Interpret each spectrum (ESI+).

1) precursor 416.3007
74.096 (453, C4H12N+), 88.112 (999, C5H14N+), 96.894 (274), 99.043 (276, C5H7O2+), 104.035 (260), 110.907 (243), 123.080 (344, C8H11O+)
Best ion formula, uncertain: C22H42NO6+. This scan alone may not settle the call. Estimated probability 0.83. The spectrum may be mixed. RT = 1722 s Collision energy 30.

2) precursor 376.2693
58.990 (317), 59.060 (513), 88.112 (999, C5H14N+), 99.044 (496, C5H7O2+), 115.031 (303), 123.081 (367, C8H11O+), 169.085 (355, C9H13O3+), 221.239 (337)
Best ion formula, uncertain: C19H38NO6+. This scan alone may not settle the call. Estimated probability 0.70. The spectrum may be mixed. RT = 1722 s Collision energy 30.

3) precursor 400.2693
64.991 (293), 88.112 (999, C5H14N+), 102.128 (329, C6H16N+), 327.904 (311)
Best ion formula, uncertain: C21H38NO6+. This scan alone may not settle the call. Estimated probability 0.71. The spectrum may be mixed. RT = 1722 s Collision energy 30.

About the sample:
Species: Caenorhabditis elegans
Instrument: Thermo Orbitrap ID-X Tribrid
Time: day 1 adult
Method: positive mode lipidomics, C18
Material: whole worms (day 1 adults)
Medium: NGM plates with OP50, 51 mM NaCl
Genotype: osm-8(dr170) mutant
Run details: sample source: C.Elegans tissue
Title: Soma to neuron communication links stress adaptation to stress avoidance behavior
